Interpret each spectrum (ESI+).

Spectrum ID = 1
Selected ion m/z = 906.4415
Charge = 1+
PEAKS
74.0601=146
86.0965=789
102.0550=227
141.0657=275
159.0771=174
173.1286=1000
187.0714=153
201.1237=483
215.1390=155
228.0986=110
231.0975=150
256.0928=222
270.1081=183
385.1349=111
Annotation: Tentative composition C37H64N9O17+. (p = 0.80). Retention time: 157 s.
Peaks: 270.1081 C11H16N3O5+; 256.0928 C10H14N3O5+; 231.0975 C9H15N2O5+; 215.1390 C10H19N2O3+; 201.1237 C9H17N2O3+; 187.0714 C7H11N2O4+; 173.1286 C8H17N2O2+; 159.0771 C6H11N2O3+; 141.0657 C6H9N2O2+; 102.0550 C4H8NO2+; 86.0965 C5H12N+; 74.0601 C3H8NO+

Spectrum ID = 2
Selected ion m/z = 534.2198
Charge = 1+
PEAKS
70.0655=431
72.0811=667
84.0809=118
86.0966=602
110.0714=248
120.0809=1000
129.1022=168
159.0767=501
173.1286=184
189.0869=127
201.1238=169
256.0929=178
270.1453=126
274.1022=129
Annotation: Low-mass fragments fit 173.1286 C8H17N2O2+, 159.0767 C6H11N2O3+, 120.0809 C8H10N+, 110.0714 C5H8N3+, 86.0966 C5H12N+, 84.0809 C5H10N+, 72.0811 C4H10N+, 70.0655 C4H8N+. Commonly read as 120.0809 (phenylalanine immonium), 110.0714 (histidine immonium), 86.0966 (leucine or isoleucine immonium), though other structures fit. Retention time: 148 s.

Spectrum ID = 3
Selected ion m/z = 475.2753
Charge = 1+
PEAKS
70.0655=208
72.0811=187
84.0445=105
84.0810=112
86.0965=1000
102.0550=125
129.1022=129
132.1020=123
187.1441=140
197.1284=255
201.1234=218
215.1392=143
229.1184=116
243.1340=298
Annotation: C21H39N4O8+; most likely C21H38N4O8 as [M+H]+. No structure assigned. (p = 0.87). Retention time: 150 s.
Peaks: 243.1340 C11H19N2O4+; 229.1184 C10H17N2O4+; 215.1392 C10H19N2O3+; 201.1234 C9H17N2O3+; 197.1284 C10H17N2O2+; 187.1441 C9H19N2O2+; 132.1020 C6H14NO2+; 102.0550 C4H8NO2+; 86.0965 C5H12N+; 84.0810 C5H10N+; 84.0445 C4H6NO+; 72.0811 C4H10N+; 70.0655 C4H8N+

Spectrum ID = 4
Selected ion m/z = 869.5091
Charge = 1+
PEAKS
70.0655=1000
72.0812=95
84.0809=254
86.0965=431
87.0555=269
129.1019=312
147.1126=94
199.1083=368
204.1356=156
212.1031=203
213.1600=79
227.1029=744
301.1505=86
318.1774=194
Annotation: C39H69N10O12+; most likely C39H68N10O12 as [M+H]+. No structure assigned. (p = 0.77). Retention time: 151 s.
Peaks: 227.1029 C10H15N2O4+; 213.1600 C11H21N2O2+; 212.1031 C9H14N3O3+; 199.1083 C9H15N2O3+; 147.1126 C6H15N2O2+; 87.0555 C3H7N2O+; 86.0965 C5H12N+; 84.0809 C5H10N+; 72.0812 C4H10N+; 70.0655 C4H8N+

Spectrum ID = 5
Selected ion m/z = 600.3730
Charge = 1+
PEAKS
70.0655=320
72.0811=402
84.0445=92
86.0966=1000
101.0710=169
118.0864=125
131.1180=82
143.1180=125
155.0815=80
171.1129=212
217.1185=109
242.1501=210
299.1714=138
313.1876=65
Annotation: C27H50N7O8+; most likely C27H49N7O8 as [M+H]+. No structure assigned. (p = 0.75). Retention time: 157 s.
Peaks: 313.1876 C14H25N4O4+; 299.1714 C13H23N4O4+; 242.1501 C11H20N3O3+; 217.1185 C9H17N2O4+; 171.1129 C8H15N2O2+; 155.0815 C7H11N2O2+; 143.1180 C7H15N2O+; 131.1180 C6H15N2O+; 118.0864 C5H12NO2+; 101.0710 C4H9N2O+; 86.0966 C5H12N+; 84.0445 C4H6NO+; 72.0811 C4H10N+; 70.0655 C4H8N+

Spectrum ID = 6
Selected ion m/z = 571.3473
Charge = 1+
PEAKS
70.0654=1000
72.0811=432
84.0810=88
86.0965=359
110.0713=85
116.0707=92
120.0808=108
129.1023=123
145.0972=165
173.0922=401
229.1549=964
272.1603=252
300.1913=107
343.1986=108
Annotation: C26H47N6O8+; most likely C26H46N6O8 as [M+H]+. No structure assigned. (p = 0.72). Retention time: 156 s.
Peaks: 343.1986 C15H27N4O5+; 300.1913 C14H26N3O4+; 272.1603 C12H22N3O4+; 229.1549 C11H21N2O3+; 173.0922 C7H13N2O3+; 145.0972 C6H13N2O2+; 120.0808 C8H10N+; 116.0707 C5H10NO2+; 110.0713 C5H8N3+; 86.0965 C5H12N+; 84.0810 C5H10N+; 72.0811 C4H10N+; 70.0654 C4H8N+

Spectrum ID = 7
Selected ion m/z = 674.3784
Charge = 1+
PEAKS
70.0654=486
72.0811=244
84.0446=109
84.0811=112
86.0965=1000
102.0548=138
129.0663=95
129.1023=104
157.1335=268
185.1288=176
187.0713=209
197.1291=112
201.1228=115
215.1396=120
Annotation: Low-mass fragments fit 157.1335 C8H17N2O+, 129.0663 C5H9N2O2+, 102.0548 C4H8NO2+, 86.0965 C5H12N+, 84.0811 C5H10N+, 84.0446 C4H6NO+, 72.0811 C4H10N+, 70.0654 C4H8N+. Commonly read as 86.0965 (leucine or isoleucine immonium), 70.0654 (proline immonium), though other structures fit. Retention time: 155 s.

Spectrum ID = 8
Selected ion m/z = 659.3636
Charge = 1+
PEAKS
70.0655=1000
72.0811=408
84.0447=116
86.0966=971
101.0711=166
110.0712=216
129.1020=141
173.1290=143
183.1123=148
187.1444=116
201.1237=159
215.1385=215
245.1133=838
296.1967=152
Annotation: C29H51N6O11+; most likely C29H50N6O11 as [M+H]+. No structure assigned. (p = 0.86). Retention time: 148 s.
Peaks: 296.1967 C15H26N3O3+; 245.1133 C10H17N2O5+; 215.1385 C10H19N2O3+; 201.1237 C9H17N2O3+; 187.1444 C9H19N2O2+; 183.1123 C9H15N2O2+; 173.1290 C8H17N2O2+; 110.0712 C5H8N3+; 101.0711 C4H9N2O+; 86.0966 C5H12N+; 84.0447 C4H6NO+; 72.0811 C4H10N+; 70.0655 C4H8N+

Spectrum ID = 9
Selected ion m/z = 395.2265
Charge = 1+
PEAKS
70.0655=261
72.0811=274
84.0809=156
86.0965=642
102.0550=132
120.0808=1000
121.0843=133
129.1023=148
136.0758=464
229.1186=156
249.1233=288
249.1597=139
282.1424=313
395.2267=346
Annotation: Tentative composition C17H32N4NaO5+. (p = 0.52). Retention time: 157 s.
Peaks: 395.2267 C17H32N4NaO5+ (precursor); 282.1424 C11H21N3NaO4+; 249.1597 C14H21N2O2+; 229.1186 C10H17N2O4+; 136.0758 C8H10NO+; 120.0808 C8H10N+; 102.0550 C4H8NO2+; 86.0965 C5H12N+; 84.0809 C5H10N+; 72.0811 C4H10N+; 70.0655 C4H8N+

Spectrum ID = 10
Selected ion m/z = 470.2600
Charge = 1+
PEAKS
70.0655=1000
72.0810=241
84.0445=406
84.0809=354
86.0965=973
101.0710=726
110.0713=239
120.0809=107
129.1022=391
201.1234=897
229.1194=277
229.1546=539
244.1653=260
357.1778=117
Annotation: Tentative composition C21H36N5O7+. This scan alone may not settle the call. (p = 0.72). Retention time: 157 s.
Peaks: 357.1778 C15H25N4O6+; 244.1653 C11H22N3O3+; 229.1546 C11H21N2O3+; 201.1234 C9H17N2O3+; 120.0809 C8H10N+; 110.0713 C5H8N3+; 101.0710 C4H9N2O+; 86.0965 C5H12N+; 84.0809 C5H10N+; 84.0445 C4H6NO+; 72.0810 C4H10N+; 70.0655 C4H8N+

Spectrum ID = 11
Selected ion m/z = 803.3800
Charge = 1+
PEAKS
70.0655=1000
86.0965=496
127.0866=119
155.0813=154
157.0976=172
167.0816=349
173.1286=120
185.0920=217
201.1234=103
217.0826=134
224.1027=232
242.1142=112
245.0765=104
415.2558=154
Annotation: Tentative composition C33H55N8O15+. Likely class: Polypeptides. (p = 0.88). Retention time: 155 s.
Peaks: 245.0765 C9H13N2O6+; 224.1027 C10H14N3O3+; 201.1234 C9H17N2O3+; 185.0920 C8H13N2O3+; 173.1286 C8H17N2O2+; 167.0816 C8H11N2O2+; 157.0976 C7H13N2O2+; 155.0813 C7H11N2O2+; 127.0866 C6H11N2O+; 86.0965 C5H12N+; 70.0655 C4H8N+

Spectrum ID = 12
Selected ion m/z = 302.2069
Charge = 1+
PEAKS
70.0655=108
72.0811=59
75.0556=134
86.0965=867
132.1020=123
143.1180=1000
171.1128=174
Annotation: [M+H]+ of C14H27N3O4; a weak lead is Gly-Leu-Ile, CCC(C)C(NC(=O)C(CC(C)C)NC(=O)CN)C(=O)O or something close to it. (p = 0.50). Retention time: 153 s.
Peaks: 171.1128 C8H15N2O2+; 143.1180 C7H15N2O+; 132.1020 C6H14NO2+; 86.0965 C5H12N+; 75.0556 C2H7N2O+; 72.0811 C4H10N+; 70.0655 C4H8N+
Structure candidates for C14H27N3O4 [M+H]+, most likely first: Gly-Ile-Ile, CCC(C)C(NC(=O)C(NC(=O)CN)C(C)CC)C(=O)O (0.17); Gly-Leu-Ile, CCC(C)C(NC(=O)C(CC(C)C)NC(=O)CN)C(=O)O (0.05); Gly-Ile-Leu, CCC(C)C(NC(=O)CN)C(=O)NC(CC(C)C)C(=O)O (0.04); not listed (0.74)

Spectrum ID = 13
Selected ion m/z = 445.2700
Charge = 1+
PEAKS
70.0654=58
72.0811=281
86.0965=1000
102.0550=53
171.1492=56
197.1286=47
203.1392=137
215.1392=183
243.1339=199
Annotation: Low-mass fragments fit 171.1492 C9H19N2O+, 102.0550 C4H8NO2+, 86.0965 C5H12N+, 72.0811 C4H10N+, 70.0654 C4H8N+. Tentative formulas, best first: C25H37N2O5+ (score 0.40, explains 97%). Retention time: 153 s.

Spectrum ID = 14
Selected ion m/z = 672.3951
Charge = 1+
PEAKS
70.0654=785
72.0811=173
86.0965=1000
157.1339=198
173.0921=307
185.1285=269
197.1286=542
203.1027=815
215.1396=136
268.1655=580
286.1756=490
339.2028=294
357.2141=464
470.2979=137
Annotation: Low-mass fragments fit 173.0921 C7H13N2O3+, 157.1339 C8H17N2O+, 86.0965 C5H12N+, 72.0811 C4H10N+, 70.0654 C4H8N+. Commonly read as 86.0965 (leucine or isoleucine immonium), 70.0654 (proline immonium), though other structures fit. Retention time: 149 s.

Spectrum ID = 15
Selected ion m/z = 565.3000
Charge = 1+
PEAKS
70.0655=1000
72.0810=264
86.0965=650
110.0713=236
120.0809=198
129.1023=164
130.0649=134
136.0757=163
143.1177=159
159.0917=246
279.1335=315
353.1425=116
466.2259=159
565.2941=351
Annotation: Tentative composition C26H41N6O8+. This scan alone may not settle the call. (p = 0.62). Retention time: 152 s.
Peaks: 565.2941 C26H41N6O8+ (precursor); 353.1425 C10H21N6O8+; 279.1335 C14H19N2O4+; 159.0917 C10H11N2+; 143.1177 C7H15N2O+; 136.0757 C8H10NO+; 130.0649 C9H8N+; 120.0809 C8H10N+; 110.0713 C5H8N3+; 86.0965 C5H12N+; 72.0810 C4H10N+; 70.0655 C4H8N+

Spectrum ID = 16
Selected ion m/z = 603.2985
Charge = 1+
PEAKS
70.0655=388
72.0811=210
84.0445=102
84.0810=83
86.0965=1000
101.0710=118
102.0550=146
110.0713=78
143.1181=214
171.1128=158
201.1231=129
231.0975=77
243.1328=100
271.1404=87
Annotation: Tentative composition C25H43N6O11+. (p = 0.71). Retention time: 154 s.
Peaks: 271.1404 C11H19N4O4+; 243.1328 C9H17N5O3+•; 231.0975 C9H15N2O5+; 201.1231 C9H17N2O3+; 171.1128 C8H15N2O2+; 143.1181 C7H15N2O+; 110.0713 C5H8N3+; 102.0550 C4H8NO2+; 101.0710 C4H9N2O+; 86.0965 C5H12N+; 84.0810 C5H10N+; 84.0445 C4H6NO+; 72.0811 C4H10N+; 70.0655 C4H8N+

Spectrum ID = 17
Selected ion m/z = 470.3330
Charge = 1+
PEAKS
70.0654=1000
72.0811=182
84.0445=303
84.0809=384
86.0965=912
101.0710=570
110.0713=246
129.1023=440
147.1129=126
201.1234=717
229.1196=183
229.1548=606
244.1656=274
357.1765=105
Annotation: Low-mass fragments fit 147.1129 C6H15N2O2+, 110.0713 C5H8N3+, 101.0710 C4H9N2O+, 86.0965 C5H12N+, 84.0809 C5H10N+, 84.0445 C4H6NO+, 72.0811 C4H10N+, 70.0654 C4H8N+. Commonly read as 110.0713 (histidine immonium), 86.0965 (leucine or isoleucine immonium), 84.0809 (lysine or pipecolate immonium), though other structures fit. Tentative formulas, best first: C23H44N5O5+ (score 0.35, explains 93%). Retention time: 156 s.

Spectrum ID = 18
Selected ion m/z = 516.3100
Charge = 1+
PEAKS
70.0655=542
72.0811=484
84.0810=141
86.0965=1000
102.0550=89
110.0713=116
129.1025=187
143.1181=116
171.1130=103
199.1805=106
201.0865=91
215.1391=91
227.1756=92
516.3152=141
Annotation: Low-mass fragments fit 171.1130 C8H15N2O2+, 143.1181 C7H15N2O+, 110.0713 C5H8N3+, 102.0550 C4H8NO2+, 86.0965 C5H12N+, 84.0810 C5H10N+, 72.0811 C4H10N+, 70.0655 C4H8N+. Commonly read as 86.0965 (leucine or isoleucine immonium), 70.0655 (proline immonium), though other structures fit. Tentative formulas, best first: C25H46N3O6S+ (score 0.48, explains 97%). Retention time: 150 s.

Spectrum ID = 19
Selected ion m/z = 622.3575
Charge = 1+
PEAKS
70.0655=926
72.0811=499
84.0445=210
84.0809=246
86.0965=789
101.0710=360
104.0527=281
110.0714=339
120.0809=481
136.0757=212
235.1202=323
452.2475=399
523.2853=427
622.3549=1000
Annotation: Low-mass fragments fit 136.0757 C8H10NO+, 120.0809 C8H10N+, 110.0714 C5H8N3+, 101.0710 C4H9N2O+, 86.0965 C5H12N+, 84.0809 C5H10N+, 84.0445 C4H6NO+, 72.0811 C4H10N+, 70.0655 C4H8N+. Commonly read as 136.0757 (tyrosine immonium), 120.0809 (phenylalanine immonium), 110.0714 (histidine immonium), though other structures fit. Retention time: 157 s.

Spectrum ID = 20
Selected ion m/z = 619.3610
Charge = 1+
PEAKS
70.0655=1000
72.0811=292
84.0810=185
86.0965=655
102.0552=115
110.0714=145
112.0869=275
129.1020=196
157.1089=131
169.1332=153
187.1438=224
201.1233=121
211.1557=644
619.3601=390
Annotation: Low-mass fragments fit 112.0869 C5H10N3+, 110.0714 C5H8N3+, 102.0552 C4H8NO2+, 86.0965 C5H12N+, 84.0810 C5H10N+, 72.0811 C4H10N+, 70.0655 C4H8N+. Commonly read as 86.0965 (leucine or isoleucine immonium), 84.0810 (lysine or pipecolate immonium), 70.0655 (proline immonium), though other structures fit. Retention time: 148 s.

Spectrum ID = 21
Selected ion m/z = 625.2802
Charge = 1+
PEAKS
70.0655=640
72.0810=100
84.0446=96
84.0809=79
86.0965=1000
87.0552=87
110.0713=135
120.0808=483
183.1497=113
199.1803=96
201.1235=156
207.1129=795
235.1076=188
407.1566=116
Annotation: Tentative composition C25H42N6NaO11+. Another ion of the same compound would help confirm this. (p = 0.67). Retention time: 158 s.
Peaks: 407.1566 C18H23N4O7+; 235.1076 C12H15N2O3+; 207.1129 C11H15N2O2+; 201.1235 C9H17N2O3+; 199.1803 C11H23N2O+; 183.1497 C10H19N2O+; 120.0808 C8H10N+; 110.0713 C5H8N3+; 87.0552 C3H7N2O+; 86.0965 C5H12N+; 84.0809 C5H10N+; 84.0446 C4H6NO+; 72.0810 C4H10N+; 70.0655 C4H8N+

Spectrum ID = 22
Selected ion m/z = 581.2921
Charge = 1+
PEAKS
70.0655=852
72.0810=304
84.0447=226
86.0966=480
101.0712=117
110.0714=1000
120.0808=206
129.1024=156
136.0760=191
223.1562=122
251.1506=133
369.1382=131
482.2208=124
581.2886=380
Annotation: Low-mass fragments fit 136.0760 C8H10NO+, 120.0808 C8H10N+, 110.0714 C5H8N3+, 101.0712 C4H9N2O+, 86.0966 C5H12N+, 84.0447 C4H6NO+, 72.0810 C4H10N+, 70.0655 C4H8N+. Commonly read as 136.0760 (tyrosine immonium), 120.0808 (phenylalanine immonium), 110.0714 (histidine immonium), though other structures fit. Retention time: 149 s.

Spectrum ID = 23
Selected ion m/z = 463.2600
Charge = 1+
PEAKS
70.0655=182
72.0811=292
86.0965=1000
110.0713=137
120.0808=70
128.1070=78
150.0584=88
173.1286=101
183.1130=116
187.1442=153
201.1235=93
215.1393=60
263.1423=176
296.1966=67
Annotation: C20H39N4O6S+; most likely C20H38N4O6S as [M+H]+. No structure assigned. (p = 0.80). Retention time: 159 s.
Peaks: 296.1966 C15H26N3O3+; 263.1423 C11H23N2O3S+; 215.1393 C10H19N2O3+; 201.1235 C9H17N2O3+; 187.1442 C9H19N2O2+; 183.1130 C9H15N2O2+; 173.1286 C8H17N2O2+; 150.0584 C5H12NO2S+; 128.1070 C7H14NO+; 120.0808 C8H10N+; 110.0713 C5H8N3+; 86.0965 C5H12N+; 72.0811 C4H10N+; 70.0655 C4H8N+

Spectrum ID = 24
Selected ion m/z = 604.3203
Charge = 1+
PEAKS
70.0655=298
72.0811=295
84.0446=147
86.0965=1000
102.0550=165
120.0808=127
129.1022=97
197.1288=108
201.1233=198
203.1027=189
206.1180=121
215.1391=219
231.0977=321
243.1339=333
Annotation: C26H46N5O11+; most likely C26H45N5O11 as [M+H]+. No structure assigned. (p = 0.80). Retention time: 158 s.
Peaks: 243.1339 C11H19N2O4+; 231.0977 C9H15N2O5+; 215.1391 C10H19N2O3+; 206.1180 C12H16NO2+; 203.1027 C8H15N2O4+; 201.1233 C9H17N2O3+; 197.1288 C10H17N2O2+; 120.0808 C8H10N+; 102.0550 C4H8NO2+; 86.0965 C5H12N+; 84.0446 C4H6NO+; 72.0811 C4H10N+; 70.0655 C4H8N+

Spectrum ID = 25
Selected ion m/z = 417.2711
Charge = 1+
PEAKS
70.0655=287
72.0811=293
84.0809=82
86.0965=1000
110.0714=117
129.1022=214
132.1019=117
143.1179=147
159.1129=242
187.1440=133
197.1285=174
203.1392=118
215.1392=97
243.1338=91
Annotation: C19H37N4O6+; most likely C19H36N4O6 as [M+H]+. No structure assigned. Likely class: Polypeptides. (p = 0.88). Retention time: 149 s.
Peaks: 243.1338 C11H19N2O4+; 215.1392 C10H19N2O3+; 203.1392 C9H19N2O3+; 197.1285 C10H17N2O2+; 187.1440 C9H19N2O2+; 159.1129 C7H15N2O2+; 143.1179 C7H15N2O+; 132.1019 C6H14NO2+; 110.0714 C5H8N3+; 86.0965 C5H12N+; 84.0809 C5H10N+; 72.0811 C4H10N+; 70.0655 C4H8N+

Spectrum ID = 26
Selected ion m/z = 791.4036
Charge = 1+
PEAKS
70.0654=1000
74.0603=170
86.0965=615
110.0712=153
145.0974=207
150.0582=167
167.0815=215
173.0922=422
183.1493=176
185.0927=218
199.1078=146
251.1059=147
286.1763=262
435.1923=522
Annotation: Low-mass fragments fit 173.0922 C7H13N2O3+, 167.0815 C8H11N2O2+, 145.0974 C6H13N2O2+, 110.0712 C5H8N3+, 86.0965 C5H12N+, 74.0603 C3H8NO+, 70.0654 C4H8N+. Commonly read as 110.0712 (histidine immonium), 86.0965 (leucine or isoleucine immonium), 70.0654 (proline immonium), though other structures fit. Retention time: 158 s.

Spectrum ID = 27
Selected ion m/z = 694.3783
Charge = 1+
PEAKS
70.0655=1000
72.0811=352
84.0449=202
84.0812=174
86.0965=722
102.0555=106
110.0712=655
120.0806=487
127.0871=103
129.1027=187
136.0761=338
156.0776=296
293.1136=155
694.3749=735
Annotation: Low-mass fragments fit 136.0761 C8H10NO+, 127.0871 C6H11N2O+, 120.0806 C8H10N+, 110.0712 C5H8N3+, 102.0555 C4H8NO2+, 86.0965 C5H12N+, 84.0812 C5H10N+, 84.0449 C4H6NO+, 72.0811 C4H10N+, 70.0655 C4H8N+. Commonly read as 136.0761 (tyrosine immonium), 120.0806 (phenylalanine immonium), 110.0712 (histidine immonium), though other structures fit. Retention time: 149 s.

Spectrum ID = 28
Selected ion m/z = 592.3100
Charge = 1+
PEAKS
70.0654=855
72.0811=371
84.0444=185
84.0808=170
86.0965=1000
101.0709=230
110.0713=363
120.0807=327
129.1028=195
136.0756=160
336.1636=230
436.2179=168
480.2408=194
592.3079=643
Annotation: Tentative composition C27H42N7O8+. This spectrum alone may not be enough to confirm it. (p = 0.53). Retention time: 155 s.
Peaks: 592.3079 C27H42N7O8+ (precursor); 436.2179 C20H30N5O6+; 336.1636 C10H22N7O6+; 136.0756 C8H10NO+; 120.0807 C8H10N+; 110.0713 C5H8N3+; 101.0709 C4H9N2O+; 86.0965 C5H12N+; 84.0808 C5H10N+; 84.0444 C4H6NO+; 72.0811 C4H10N+; 70.0654 C4H8N+

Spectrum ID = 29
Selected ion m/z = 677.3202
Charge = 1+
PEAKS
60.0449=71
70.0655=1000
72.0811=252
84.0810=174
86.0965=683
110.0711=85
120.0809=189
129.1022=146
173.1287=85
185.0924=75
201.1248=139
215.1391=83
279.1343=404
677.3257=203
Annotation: Tentative composition C28H46N8NaO10+. Another ion of the same compound would help confirm this. (p = 0.71). Retention time: 148 s.
Peaks: 677.3257 C28H46N8NaO10+ (precursor); 215.1391 C10H19N2O3+; 201.1248 C12H18NaO+; 185.0924 C8H13N2O3+; 173.1287 C8H17N2O2+; 120.0809 C8H10N+; 110.0711 C5H8N3+; 86.0965 C5H12N+; 84.0810 C5H10N+; 72.0811 C4H10N+; 70.0655 C4H8N+; 60.0449 C2H6NO+

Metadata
Source: Mus musculus
Acquired on: Q Exactive
Method: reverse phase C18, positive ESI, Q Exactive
Material: jejunum
Extract: methanol-water (1:1)
Project: ABX 3D Mouse Plates 1-16
MassIVE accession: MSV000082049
